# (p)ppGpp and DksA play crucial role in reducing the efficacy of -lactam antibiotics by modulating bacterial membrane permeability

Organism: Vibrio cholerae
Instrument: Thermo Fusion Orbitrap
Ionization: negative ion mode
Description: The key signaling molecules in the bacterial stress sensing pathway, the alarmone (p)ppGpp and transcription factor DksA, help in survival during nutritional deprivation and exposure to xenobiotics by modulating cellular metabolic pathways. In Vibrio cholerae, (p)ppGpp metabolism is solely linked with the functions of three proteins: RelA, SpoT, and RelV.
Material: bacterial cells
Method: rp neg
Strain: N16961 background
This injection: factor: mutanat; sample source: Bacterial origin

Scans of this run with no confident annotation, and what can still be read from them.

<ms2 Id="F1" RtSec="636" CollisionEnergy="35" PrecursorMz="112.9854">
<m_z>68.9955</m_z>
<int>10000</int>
<label>"CF3- (CO2 lost)"</label>
</ms2>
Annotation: Likely Trifluoroacetic acid, O=C(O)C(F)(F)F (C2HF3O2, [M-H]-). A better scan would help confirm this.
Structure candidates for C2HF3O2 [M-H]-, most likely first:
  Trifluoroacetic acid, O=C(O)C(F)(F)F: 77%
  none of these: 23%

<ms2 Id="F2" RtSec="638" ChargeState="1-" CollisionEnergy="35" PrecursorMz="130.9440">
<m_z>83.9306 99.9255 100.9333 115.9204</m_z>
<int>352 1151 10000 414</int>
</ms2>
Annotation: Reads as inorganic or metal-containing ion.

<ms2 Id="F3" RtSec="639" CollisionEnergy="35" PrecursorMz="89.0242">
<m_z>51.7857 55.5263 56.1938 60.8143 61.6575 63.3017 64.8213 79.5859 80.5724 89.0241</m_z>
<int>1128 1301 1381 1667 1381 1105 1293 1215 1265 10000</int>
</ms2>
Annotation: Best ion formula, uncertain: C3H5O3-. May be an in-source fragment. Much of the strong signal is not assigned to this ion.

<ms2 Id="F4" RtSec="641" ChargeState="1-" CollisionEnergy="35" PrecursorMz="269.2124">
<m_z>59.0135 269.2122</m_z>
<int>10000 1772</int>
<label>"C2H3O2-" "C16H29O3- precursor"</label>
</ms2>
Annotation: Ion formula C16H29O3-; adduct and structure open. A better scan would help confirm this.

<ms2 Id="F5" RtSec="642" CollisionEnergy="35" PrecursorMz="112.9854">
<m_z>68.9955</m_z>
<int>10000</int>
<label>"CF3- (CO2 lost)"</label>
</ms2>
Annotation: Likely Trifluoroacetic acid, O=C(O)C(F)(F)F (C2HF3O2, [M-H]-). A better scan would help confirm this.
Structure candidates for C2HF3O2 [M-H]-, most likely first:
  Trifluoroacetic acid, O=C(O)C(F)(F)F: 77%
  none of these: 23%

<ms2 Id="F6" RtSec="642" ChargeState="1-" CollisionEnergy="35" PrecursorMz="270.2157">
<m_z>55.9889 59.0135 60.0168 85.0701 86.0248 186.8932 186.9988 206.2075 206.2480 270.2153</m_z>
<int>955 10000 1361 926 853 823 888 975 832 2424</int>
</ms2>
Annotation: Ion formula C16H29O3-; adduct and structure open. What was isolated is the M+1 isotope of that ion.

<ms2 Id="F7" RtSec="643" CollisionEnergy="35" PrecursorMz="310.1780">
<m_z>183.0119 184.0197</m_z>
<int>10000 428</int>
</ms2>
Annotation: Best ion formula, uncertain: C14H29O5S-. What was isolated is the M+1 isotope of that ion.

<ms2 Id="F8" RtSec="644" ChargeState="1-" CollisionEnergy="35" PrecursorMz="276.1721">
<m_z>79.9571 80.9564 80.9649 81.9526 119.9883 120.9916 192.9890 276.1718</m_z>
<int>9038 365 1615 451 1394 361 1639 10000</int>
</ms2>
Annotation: Tentatively tetradec-1-ene-1-sulfonic acid, CCCCCCCCCCCCC=CS(=O)(=O)O or a related isomer (C14H28O3S, [M-H]-). What was isolated is the M+1 isotope of that ion.

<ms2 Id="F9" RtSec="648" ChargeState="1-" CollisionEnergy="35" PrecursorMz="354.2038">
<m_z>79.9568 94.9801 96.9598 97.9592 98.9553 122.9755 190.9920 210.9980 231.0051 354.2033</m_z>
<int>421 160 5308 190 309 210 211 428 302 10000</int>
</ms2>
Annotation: Ion C16H33O6S-, likely [M-H]- of C16H34O6S; structure open. Class: Organic sulfuric acids and derivatives. What was isolated is the M+1 isotope of that ion.

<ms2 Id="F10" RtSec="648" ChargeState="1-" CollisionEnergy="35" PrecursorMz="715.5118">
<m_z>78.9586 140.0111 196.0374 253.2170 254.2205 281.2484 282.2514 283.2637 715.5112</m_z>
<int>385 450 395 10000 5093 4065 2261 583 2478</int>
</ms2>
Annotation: Lipid PE 34:2 (C39H74NO8P, [M-H]-); chains and positions are not fixed. What was isolated is the M+1 isotope of that ion.

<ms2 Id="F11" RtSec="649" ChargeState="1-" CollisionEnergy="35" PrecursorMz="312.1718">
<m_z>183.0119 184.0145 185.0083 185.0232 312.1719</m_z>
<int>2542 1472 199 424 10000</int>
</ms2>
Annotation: Ion C17H27O3S-, likely [M-H]- of C17H28O3S; structure open. What was isolated is the M+1 isotope of that ion.

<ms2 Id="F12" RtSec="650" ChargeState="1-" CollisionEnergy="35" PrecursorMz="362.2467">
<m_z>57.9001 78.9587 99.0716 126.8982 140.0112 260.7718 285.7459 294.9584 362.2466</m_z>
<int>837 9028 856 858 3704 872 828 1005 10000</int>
<label>"" "O3P-" "" "" "C2H7NO4P-" "" "" "" "C18H37NO4P- precursor"</label>
</ms2>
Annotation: Ion formula C18H37NO4P-; adduct and structure open. A better scan would help confirm this.

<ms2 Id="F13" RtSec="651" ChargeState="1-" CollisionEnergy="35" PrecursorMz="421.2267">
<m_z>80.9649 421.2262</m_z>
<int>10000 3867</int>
<label>"HO3S-" "C20H37O7S- precursor"</label>
</ms2>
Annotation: Likely Docusate, CCCCC(CC)COC(=O)CC(C(=O)OCC(CC)CCCC)S(=O)(=O)O or a close isomer (C20H38O7S, [M-H]-). Class: Fatty Acyls. A better scan would help confirm this.
Structure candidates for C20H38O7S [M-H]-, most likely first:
  Docusate, CCCCC(CC)COC(=O)CC(C(=O)OCC(CC)CCCC)S(=O)(=O)O: 46%
  1,4-dioctoxy-1,4-dioxobutane-2-sulfonic acid, CCCCCCCCOC(=O)CC(C(=O)OCCCCCCCC)S(=O)(=O)O: 9%
  CC(COC(=O)CC(C(=O)OCC(C)CC(C)(C)C)S(=O)(=O)O)CC(C)(C)C: 6%
  1,4-di(octan-3-yloxy)-1,4-dioxobutane-2-sulfonic acid, CCCCCC(CC)OC(=O)CC(C(=O)OC(CC)CCCCC)S(=O)(=O)O: 4%
  2,3-bis(2-ethylhexyl)-2-sulfobutanedioic acid, CCCCC(CC)CC(C(=O)O)C(CC(CC)CCCC)(C(=O)O)S(=O)(=O)O: 3%
  none of these: 32%

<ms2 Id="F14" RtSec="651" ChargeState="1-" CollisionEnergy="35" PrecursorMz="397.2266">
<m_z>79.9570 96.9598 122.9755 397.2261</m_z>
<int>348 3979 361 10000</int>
<label>"" "HO4S-" "C2H3O4S-" "C18H37O7S- precursor"</label>
</ms2>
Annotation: Tentatively 2-[2-(2-dodecoxyethoxy)ethoxy]ethyl hydrogen sulfate, CCCCCCCCCCCCOCCOCCOCCOS(=O)(=O)O or a related isomer (C18H38O7S, [M-H]-).
Structure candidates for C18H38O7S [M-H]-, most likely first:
  2-[2-(2-dodecoxyethoxy)ethoxy]ethyl hydrogen sulfate, CCCCCCCCCCCCOCCOCCOCCOS(=O)(=O)O: 59%
  none of these: 41%

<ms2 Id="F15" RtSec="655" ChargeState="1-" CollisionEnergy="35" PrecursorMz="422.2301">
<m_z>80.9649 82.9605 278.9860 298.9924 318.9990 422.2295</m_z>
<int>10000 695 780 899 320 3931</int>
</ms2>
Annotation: [M-H]- of C20H38O7S; best candidate, uncertain: Docusate, CCCCC(CC)COC(=O)CC(C(=O)OCC(CC)CCCC)S(=O)(=O)O. What was isolated is the M+1 isotope of that ion.

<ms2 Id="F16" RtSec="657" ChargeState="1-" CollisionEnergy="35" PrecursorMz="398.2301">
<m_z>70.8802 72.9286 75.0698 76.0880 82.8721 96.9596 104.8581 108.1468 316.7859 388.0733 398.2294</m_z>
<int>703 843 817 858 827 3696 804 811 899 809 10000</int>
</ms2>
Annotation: Ion formula C18H37O7S-; adduct and structure open. What was isolated is the M+1 isotope of that ion.

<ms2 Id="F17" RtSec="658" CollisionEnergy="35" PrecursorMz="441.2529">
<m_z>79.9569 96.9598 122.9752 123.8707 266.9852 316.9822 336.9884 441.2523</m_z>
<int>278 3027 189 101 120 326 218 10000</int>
<label>"" "HO4S-" "C2H3O4S-" "" "" "" "" "C20H41O8S- precursor"</label>
</ms2>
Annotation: Tentatively CCCCCCCCCCCCOCCOCCOCCOCCOS(=O)(=O)O or a related isomer (C20H42O8S, [M-H]-).
Structure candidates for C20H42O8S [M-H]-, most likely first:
  CCCCCCCCCCCCOCCOCCOCCOCCOS(=O)(=O)O: 58%
  none of these: 42%

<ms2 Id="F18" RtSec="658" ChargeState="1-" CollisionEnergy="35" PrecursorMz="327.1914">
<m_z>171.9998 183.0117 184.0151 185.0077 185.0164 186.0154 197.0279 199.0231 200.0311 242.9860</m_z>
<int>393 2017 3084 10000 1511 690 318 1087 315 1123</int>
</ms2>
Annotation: Best ion formula, uncertain: C18H29O3S-. What was isolated is the M+2 isotope of that ion. The spectrum may be mixed.

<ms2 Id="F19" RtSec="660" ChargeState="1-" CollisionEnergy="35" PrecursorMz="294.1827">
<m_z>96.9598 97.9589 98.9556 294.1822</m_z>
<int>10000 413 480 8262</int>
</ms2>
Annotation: Tentatively 11-methyltridecyl hydrogen sulfate, CCC(C)CCCCCCCCCCOS(=O)(=O)O or a related isomer (C14H30O4S, [M-H]-). Class: Organic sulfuric acids and derivatives. What was isolated is the M+1 isotope of that ion.
